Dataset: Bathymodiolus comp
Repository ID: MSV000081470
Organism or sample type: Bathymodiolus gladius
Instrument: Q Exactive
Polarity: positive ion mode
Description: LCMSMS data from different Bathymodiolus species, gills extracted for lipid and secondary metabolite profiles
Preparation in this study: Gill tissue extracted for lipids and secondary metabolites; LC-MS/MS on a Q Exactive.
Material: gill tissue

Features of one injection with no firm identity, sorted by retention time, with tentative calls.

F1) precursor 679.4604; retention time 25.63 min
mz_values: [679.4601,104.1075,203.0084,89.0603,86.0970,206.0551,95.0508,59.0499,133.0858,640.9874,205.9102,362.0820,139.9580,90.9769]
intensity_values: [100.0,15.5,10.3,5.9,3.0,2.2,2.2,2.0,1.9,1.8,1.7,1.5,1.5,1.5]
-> Fragments with one fitting formula: 104.1075 C5H14NO+, 89.0603 C4H9O2+, 86.0970 C5H12N+.

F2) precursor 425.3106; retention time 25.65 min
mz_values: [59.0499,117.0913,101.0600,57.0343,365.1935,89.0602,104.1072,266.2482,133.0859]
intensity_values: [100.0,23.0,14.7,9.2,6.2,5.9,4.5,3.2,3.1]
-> Likely PPG (7), CC(O)COC(C)COC(C)COC(C)COC(C)COC(C)COC(C)CO (C21H44O8, [M+H]+). Class: Organooxygen compounds.
Possible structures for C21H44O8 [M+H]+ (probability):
  71% PPG (7), CC(O)COC(C)COC(C)COC(C)COC(C)COC(C)COC(C)CO
  29% something else
Assigned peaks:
  m/z 57.0343 C3H5O+
  m/z 59.0499 C3H7O+
  m/z 89.0602 C4H9O2+ (*COC(C)CO)
  m/z 101.0600 C5H9O2+
  m/z 117.0913 C6H13O2+

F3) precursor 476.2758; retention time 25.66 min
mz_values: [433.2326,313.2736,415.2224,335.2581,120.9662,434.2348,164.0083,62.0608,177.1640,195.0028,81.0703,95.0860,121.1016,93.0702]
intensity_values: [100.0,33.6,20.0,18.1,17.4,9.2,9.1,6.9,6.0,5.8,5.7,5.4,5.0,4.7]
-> A weak lead: LPE 16:0, C21H44NO7P, [M+Na]+.
Assigned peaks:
  m/z 62.0608 C2H8NO+
  m/z 81.0703 C6H9+
  m/z 93.0702 C7H9+
  m/z 95.0860 C7H11+
  m/z 121.1016 C9H13+
  m/z 164.0083 C2H8NNaO4P+
  m/z 177.1640 C13H21+
  m/z 195.0028 C3H9NaO6P+
  m/z 415.2224 C19H37NaO6P+ (loss of C2H7NO)
  m/z 433.2326 C19H39NaO7P+ (loss of C2H5N)

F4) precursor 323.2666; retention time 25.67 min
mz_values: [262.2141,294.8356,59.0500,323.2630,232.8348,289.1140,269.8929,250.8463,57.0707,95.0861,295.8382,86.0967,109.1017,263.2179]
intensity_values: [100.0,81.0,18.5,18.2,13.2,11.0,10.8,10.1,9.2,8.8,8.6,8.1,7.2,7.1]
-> Fragments with one fitting formula: 109.1017 C8H13+, 95.0861 C7H11+, 86.0967 C5H12N+.

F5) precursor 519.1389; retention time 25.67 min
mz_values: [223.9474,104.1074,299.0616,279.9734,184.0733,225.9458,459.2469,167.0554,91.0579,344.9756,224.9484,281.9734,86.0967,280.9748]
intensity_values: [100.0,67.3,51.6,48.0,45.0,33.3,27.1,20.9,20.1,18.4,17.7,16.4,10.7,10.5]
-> Reads as siloxane background ion. This scan alone may not settle the call.

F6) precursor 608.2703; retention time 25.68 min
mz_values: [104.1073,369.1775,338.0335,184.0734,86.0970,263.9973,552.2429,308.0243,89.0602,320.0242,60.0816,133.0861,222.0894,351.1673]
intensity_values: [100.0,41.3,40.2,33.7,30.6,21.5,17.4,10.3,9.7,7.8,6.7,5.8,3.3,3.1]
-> Fragments with one fitting formula: 133.0861 C6H13O3+, 104.1073 C5H14NO+, 89.0602 C4H9O2+, 86.0970 C5H12N+.

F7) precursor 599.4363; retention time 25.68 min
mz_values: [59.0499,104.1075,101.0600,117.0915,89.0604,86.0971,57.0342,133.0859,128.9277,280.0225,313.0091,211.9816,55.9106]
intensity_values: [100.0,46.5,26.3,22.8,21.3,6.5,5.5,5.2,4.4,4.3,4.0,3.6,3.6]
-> Tentatively CC(O)COC(C)COC(C)COC(C)COC(C)COCC(C)OCC(C)OCC(C)OCC(C)OCC(C)O or a related isomer (C30H62O11, [M+H]+).
Possible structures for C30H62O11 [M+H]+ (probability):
  30% PPG (10), CC(O)COC(C)COC(C)COC(C)COC(C)COC(C)COC(C)COC(C)COC(C)COC(C)CO
  9% CC(O)COC(C)COC(C)COC(C)COC(C)COCC(C)OCC(C)OCC(C)OCC(C)OCC(C)O
  61% something else
Assigned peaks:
  m/z 57.0342 C3H5O+
  m/z 59.0499 C3H7O+
  m/z 89.0604 C4H9O2+
  m/z 101.0600 C5H9O2+
  m/z 117.0915 C6H13O2+
  m/z 133.0859 C6H13O3+

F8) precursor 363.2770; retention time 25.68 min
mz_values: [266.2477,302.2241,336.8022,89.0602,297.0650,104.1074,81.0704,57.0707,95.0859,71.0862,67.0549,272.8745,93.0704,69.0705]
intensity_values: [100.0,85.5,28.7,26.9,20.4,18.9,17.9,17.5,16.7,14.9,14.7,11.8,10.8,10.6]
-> Fragments with one fitting formula: 104.1074 C5H14NO+, 95.0859 C7H11+, 93.0704 C7H9+, 89.0602 C4H9O2+, 81.0704 C6H9+, 71.0862 C5H11+, 69.0705 C5H9+, 67.0549 C5H7+.

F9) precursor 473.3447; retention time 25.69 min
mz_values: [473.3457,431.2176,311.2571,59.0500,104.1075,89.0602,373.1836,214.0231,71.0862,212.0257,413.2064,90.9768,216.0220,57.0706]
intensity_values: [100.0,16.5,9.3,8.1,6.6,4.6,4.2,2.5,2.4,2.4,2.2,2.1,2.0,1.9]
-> Fragments with one fitting formula: 104.1075 C5H14NO+, 89.0602 C4H9O2+, 71.0862 C5H11+.

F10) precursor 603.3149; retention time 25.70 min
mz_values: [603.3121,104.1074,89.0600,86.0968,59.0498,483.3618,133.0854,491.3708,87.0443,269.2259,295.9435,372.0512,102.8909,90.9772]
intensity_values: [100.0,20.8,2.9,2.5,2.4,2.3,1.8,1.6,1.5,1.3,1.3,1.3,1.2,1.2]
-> Fragments with one fitting formula: 104.1074 C5H14NO+, 89.0600 C4H9O2+, 87.0443 C4H7O2+, 86.0968 C5H12N+, 59.0498 C3H7O+.

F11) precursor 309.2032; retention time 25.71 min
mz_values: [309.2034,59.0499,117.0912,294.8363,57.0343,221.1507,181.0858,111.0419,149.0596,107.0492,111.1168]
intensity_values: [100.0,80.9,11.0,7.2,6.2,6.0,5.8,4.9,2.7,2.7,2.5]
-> [M+Na]+ of C16H30O4; best candidate, uncertain: 2,2,4-Trimethyl-1,3-pentadienol diisobutyrate, CC(C)C(=O)OCC(C)(C)C(OC(=O)C(C)C)C(C)C.
Possible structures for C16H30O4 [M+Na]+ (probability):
  52% 2,2,4-Trimethyl-1,3-pentadienol diisobutyrate, CC(C)C(=O)OCC(C)(C)C(OC(=O)C(C)C)C(C)C
  48% something else
Assigned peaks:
  m/z 57.0343 C3H5O+
  m/z 59.0499 C3H7O+
  m/z 111.0419 C4H8NaO2+
  m/z 117.0912 C6H13O2+
  m/z 309.2034 precursor

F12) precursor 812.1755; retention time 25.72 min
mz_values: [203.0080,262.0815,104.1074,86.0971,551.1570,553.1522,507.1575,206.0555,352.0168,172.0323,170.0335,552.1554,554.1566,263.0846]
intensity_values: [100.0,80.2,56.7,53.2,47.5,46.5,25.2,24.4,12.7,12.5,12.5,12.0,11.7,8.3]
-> Fragments with one fitting formula: 104.1074 C5H14NO+, 86.0971 C5H12N+.

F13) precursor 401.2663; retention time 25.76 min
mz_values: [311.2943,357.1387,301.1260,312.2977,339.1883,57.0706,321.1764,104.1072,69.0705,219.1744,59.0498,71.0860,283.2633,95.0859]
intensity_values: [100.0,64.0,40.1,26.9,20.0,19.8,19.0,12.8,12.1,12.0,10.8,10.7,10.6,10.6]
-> Composition C23H38NaO4+; not identified further. This ion alone may not settle the call.

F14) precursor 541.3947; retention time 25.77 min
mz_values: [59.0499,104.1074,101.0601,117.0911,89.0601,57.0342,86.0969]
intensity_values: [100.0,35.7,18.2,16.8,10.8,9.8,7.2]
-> Likely PPG (9), CC(O)COC(C)COC(C)COC(C)COC(C)COC(C)COC(C)COC(C)COC(C)CO or a close isomer (C27H56O10, [M+H]+). Class: Organooxygen compounds.
Possible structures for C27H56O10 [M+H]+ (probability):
  38% PPG (9), CC(O)COC(C)COC(C)COC(C)COC(C)COC(C)COC(C)COC(C)COC(C)CO
  62% something else
Assigned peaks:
  m/z 57.0342 C3H5O+
  m/z 59.0499 C3H7O+
  m/z 89.0601 C4H9O2+
  m/z 101.0601 C5H9O2+
  m/z 117.0911 C6H13O2+

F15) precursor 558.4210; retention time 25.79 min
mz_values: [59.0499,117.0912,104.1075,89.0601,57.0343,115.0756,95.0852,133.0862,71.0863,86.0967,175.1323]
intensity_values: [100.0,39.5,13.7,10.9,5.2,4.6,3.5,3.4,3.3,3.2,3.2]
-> Likely PPG (9), CC(O)COC(C)COC(C)COC(C)COC(C)COC(C)COC(C)COC(C)COC(C)CO (C27H56O10, [M+NH4]+). Class: Organooxygen compounds.
Possible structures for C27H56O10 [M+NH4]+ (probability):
  89% PPG (9), CC(O)COC(C)COC(C)COC(C)COC(C)COC(C)COC(C)COC(C)COC(C)CO
  11% something else
Assigned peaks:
  m/z 57.0343 C3H5O+
  m/z 59.0499 C3H7O+
  m/z 89.0601 C4H9O2+ (*COC(C)CO)
  m/z 115.0756 C6H11O2+
  m/z 117.0912 C6H13O2+
